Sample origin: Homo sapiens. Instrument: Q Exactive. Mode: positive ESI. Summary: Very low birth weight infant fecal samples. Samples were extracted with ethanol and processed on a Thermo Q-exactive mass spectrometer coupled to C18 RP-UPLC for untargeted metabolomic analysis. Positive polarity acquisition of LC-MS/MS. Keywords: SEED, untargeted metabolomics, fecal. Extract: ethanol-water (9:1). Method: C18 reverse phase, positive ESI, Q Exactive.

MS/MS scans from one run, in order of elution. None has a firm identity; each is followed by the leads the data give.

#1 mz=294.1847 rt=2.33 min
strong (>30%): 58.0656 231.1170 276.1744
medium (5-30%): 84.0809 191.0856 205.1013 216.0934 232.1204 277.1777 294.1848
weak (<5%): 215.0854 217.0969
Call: [M+H]+ of C20H23NO, probably E-10-Hydroxyamitriptyline, CN(C)CCC=C1c2ccccc2CC(O)c2ccccc21. Likely class: Dibenzocycloheptenes. (p = 0.73).
Peak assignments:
  m/z 294.1848 C20H24NO+ precursor
  m/z 276.1744 C20H22N+ loss of H2O
  m/z 231.1170 C18H15+ loss of C2H9NO
  m/z 216.0934 C17H12+•
  m/z 205.1013 C16H13+ loss of C4H11NO
  m/z 191.0856 C15H11+
  m/z 84.0809 C5H10N+
  m/z 58.0656 C3H8N+ dimethyliminium
Structure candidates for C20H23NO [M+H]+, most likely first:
  73% E-10-Hydroxyamitriptyline, CN(C)CCC=C1c2ccccc2CC(O)c2ccccc21
  5% CN(C)CCCC1(O)c2ccccc2C=Cc2ccccc21
  22% other

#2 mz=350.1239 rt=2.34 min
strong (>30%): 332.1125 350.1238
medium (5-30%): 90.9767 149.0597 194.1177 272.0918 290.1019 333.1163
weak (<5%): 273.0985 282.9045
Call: Precursor loses H2O to 332.1125, C2H4O2 to 290.1019.

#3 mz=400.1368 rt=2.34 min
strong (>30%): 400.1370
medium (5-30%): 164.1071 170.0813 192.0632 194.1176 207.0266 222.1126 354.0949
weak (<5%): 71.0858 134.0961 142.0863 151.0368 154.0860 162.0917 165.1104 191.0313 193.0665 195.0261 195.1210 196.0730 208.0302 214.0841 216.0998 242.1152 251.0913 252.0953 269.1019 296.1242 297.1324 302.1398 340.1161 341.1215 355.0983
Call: Best ion formula, uncertain: C19H23NNaO7+. Another ion of the same compound would help confirm this. (p = 0.74).
Peak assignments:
  m/z 400.1370 C19H23NNaO7+ precursor
  m/z 354.0949 C17H17NNaO6+ loss of C2H6O
  m/z 340.1161 C17H19NNaO5+ loss of C2H4O2
  m/z 296.1242 C16H19NNaO3+
  m/z 269.1019 C13H17O6+
  m/z 251.0913 C13H15O5+
  m/z 242.1152 C13H17NNaO2+
  m/z 222.1126 C12H16NO3+
  m/z 214.0841 C11H13NNaO2+
  m/z 207.0266 C8H8NaO5+
  m/z 196.0730 C11H11NNaO+
  m/z 195.0261 C7H8NaO5+
  m/z 194.1176 C11H16NO2+
  m/z 192.0632 C8H11NNaO3+
  m/z 170.0813 C8H12NO3+
  m/z 164.1071 C10H14NO+
  m/z 162.0917 C10H12NO+
  m/z 151.0368 C6H8NaO3+
  m/z 142.0863 C7H12NO2+
  m/z 134.0961 C9H12N+
  m/z 71.0858 C5H11+

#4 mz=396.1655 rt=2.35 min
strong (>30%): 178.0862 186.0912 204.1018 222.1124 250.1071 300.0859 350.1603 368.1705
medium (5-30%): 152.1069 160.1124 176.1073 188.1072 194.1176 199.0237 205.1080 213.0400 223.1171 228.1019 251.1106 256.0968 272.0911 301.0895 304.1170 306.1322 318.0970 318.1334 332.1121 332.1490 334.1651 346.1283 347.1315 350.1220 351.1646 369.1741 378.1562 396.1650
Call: Ion C19H26NO8+, likely [M+H]+ of C19H25NO8; structure open. (p = 0.89).
Peak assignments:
  m/z 396.1650 C19H26NO8+ precursor
  m/z 378.1562 C19H24NO7+ loss of H2O
  m/z 368.1705 C18H26NO7+ loss of CO
  m/z 350.1603 C18H24NO6+ loss of CH2O2
  m/z 350.1220 C17H20NO7+ loss of C2H6O
  m/z 346.1283 C18H20NO6+ loss of CH6O2
  m/z 334.1651 C18H24NO5+ loss of CH2O3
  m/z 332.1490 C18H22NO5+ loss of CH2O2 + H2O
  m/z 332.1121 C17H18NO6+ loss of C2H8O2
  m/z 318.1334 C17H20NO5+ loss of C2H6O3
  m/z 318.0970 C16H16NO6+ loss of C3H10O2
  m/z 306.1322 C16H20NO5+ loss of C3H6O3
  m/z 304.1170 C16H18NO5+ loss of C3H8O3
  m/z 300.0859 C16H14NO5+ loss of C3H12O3
  m/z 250.1071 C13H16NO4+
  m/z 228.1019 C14H14NO2+
  m/z 222.1124 C12H16NO3+
  m/z 213.0400 C9H9O6+
  m/z 204.1018 C12H14NO2+
  m/z 199.0237 C8H7O6+
  m/z 194.1176 C11H16NO2+
  m/z 188.1072 C12H14NO+
  m/z 186.0912 C12H12NO+
  m/z 178.0862 C10H12NO2+
  m/z 176.1073 C11H14NO+
  m/z 160.1124 C11H14N+
  m/z 152.1069 C9H14NO+

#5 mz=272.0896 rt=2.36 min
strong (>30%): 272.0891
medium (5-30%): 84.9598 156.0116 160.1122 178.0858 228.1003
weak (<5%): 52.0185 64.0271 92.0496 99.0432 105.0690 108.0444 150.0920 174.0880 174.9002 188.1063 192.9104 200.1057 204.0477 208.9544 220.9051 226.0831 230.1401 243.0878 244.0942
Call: Ion C13H15NNaO4+, likely [M+Na]+ of C13H15NO4; structure open. (p = 0.81).
Peak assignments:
  m/z 272.0891 C13H15NNaO4+ precursor
  m/z 244.0942 C12H15NNaO3+ loss of CO
  m/z 243.0878 C12H14NNaO3+•
  m/z 228.1003 C12H15NNaO2+ loss of CO2
  m/z 226.0831 C12H13NNaO2+ loss of CH2O2
  m/z 188.1063 C12H14NO+ loss of CHNaO3
  m/z 178.0858 C10H12NO2+ loss of C3H3NaO2
  m/z 174.0880 C9H13NNaO+ loss of C4H2O3
  m/z 160.1122 C11H14N+
  m/z 150.0920 C9H12NO+
  m/z 108.0444 C6H6NO+
  m/z 105.0690 C8H9+
  m/z 99.0432 C5H7O2+
  m/z 92.0496 C6H6N+
  m/z 52.0185 C3H2N+

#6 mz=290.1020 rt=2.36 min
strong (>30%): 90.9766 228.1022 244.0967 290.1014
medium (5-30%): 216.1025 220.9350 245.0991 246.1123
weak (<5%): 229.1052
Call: Precursor loses CO2 to 246.1123, CH2O2 to 244.0967.

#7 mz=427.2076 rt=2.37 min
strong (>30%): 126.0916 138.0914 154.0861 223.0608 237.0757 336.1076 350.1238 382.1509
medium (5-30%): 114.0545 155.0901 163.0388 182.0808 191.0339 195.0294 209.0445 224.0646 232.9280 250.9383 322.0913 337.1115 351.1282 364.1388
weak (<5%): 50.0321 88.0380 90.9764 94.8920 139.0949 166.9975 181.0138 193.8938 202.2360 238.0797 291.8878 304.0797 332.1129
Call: Tentative formulas, best first: C20H31N2O8+ (score 0.09, explains 81%). Precursor loses C2H7N to 382.1509. Low-mass fragments fit 114.0545 C5H8NO2+.

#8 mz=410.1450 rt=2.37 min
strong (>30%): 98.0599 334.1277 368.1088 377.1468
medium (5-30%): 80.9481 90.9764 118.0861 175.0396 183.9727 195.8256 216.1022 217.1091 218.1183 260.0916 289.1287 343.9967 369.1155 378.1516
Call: Tentative formulas, best first: C19H24NO9+ (score 0.58, explains 76%). Under C19H24NO9+: fragment formulas: 334.1277 C17H20NO6+, 289.1287 C13H21O7+, 260.0916 C14H14NO4+, 218.1183 C13H16NO2+, 216.1022 C13H14NO2+, 183.9727 C2H2NO9+, 175.0396 C10H7O3+.

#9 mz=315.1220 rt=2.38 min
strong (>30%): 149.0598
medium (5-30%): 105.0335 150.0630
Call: [M+H]+ of C18H18O5, probably Diethylene glycol dibenzoate, O=C(OCCOCCOC(=O)c1ccccc1)c1ccccc1. (p = 0.84).
Peak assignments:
  m/z 149.0598 C9H9O2+ (*CCOC(=O)c1ccccc1)
  m/z 105.0335 C7H5O+ benzoyl
Structure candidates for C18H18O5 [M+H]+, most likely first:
  84% Diethylene glycol dibenzoate, O=C(OCCOCCOC(=O)c1ccccc1)c1ccccc1
  16% other

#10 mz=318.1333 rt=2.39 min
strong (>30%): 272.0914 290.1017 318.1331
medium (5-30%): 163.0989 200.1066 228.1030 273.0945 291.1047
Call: Ion C17H20NO5+, likely [M+H]+ of C17H19NO5; structure open. (p = 0.88).
Peak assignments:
  m/z 318.1331 C17H20NO5+ precursor
  m/z 290.1017 C15H16NO5+ loss of C2H4
  m/z 272.0914 C15H14NO4+ loss of C2H6O
  m/z 228.1030 C14H14NO2+ loss of C3H6O3
  m/z 200.1066 C13H14NO+

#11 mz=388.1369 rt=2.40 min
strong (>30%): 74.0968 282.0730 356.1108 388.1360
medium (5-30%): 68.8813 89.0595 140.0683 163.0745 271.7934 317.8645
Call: Ion C18H23NNaO7+, likely [M+Na]+ of C18H23NO7; structure open. Another ion of the same compound would help confirm this. (p = 0.87).
Peak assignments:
  m/z 388.1360 C18H23NNaO7+ precursor
  m/z 356.1108 C17H19NNaO6+ loss of CH4O
  m/z 282.0730 C14H13NNaO4+
  m/z 163.0745 C10H11O2+
  m/z 140.0683 C5H11NNaO2+
  m/z 89.0595 C4H9O2+
  m/z 74.0968 C4H12N+

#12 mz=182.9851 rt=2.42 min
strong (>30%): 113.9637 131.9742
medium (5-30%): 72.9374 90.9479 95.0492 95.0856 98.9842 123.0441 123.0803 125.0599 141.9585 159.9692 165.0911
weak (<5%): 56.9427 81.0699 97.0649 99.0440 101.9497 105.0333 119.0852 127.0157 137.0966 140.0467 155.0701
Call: Likely iron adduct ion: FeC5H7N2O2+. A better scan would help confirm this. (p = 0.91)

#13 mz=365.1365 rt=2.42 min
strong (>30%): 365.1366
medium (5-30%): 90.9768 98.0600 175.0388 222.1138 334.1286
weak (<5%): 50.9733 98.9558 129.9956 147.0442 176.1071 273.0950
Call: Best ion formula, uncertain: C20H22NaO5+. Another ion of the same compound would help confirm this.

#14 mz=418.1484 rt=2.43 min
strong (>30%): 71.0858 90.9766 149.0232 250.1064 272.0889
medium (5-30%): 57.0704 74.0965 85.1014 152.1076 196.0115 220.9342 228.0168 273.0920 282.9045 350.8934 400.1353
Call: Best ion formula, uncertain: C19H25NNaO8+. Another ion of the same compound would help confirm this. (p = 0.75).
Peak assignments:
  m/z 400.1353 C19H23NNaO7+ loss of H2O
  m/z 272.0889 C13H15NNaO4+
  m/z 152.1076 C9H14NO+
  m/z 149.0232 C8H5O3+
  m/z 85.1014 C6H13+
  m/z 74.0965 C4H12N+
  m/z 71.0858 C5H11+
  m/z 57.0704 C4H9+

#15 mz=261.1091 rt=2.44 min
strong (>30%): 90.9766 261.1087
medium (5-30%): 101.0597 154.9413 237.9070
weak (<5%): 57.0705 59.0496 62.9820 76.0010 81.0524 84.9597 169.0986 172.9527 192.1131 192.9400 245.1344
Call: Composition C13H18NaO4+; not identified further. Another ion of the same compound would help confirm this.
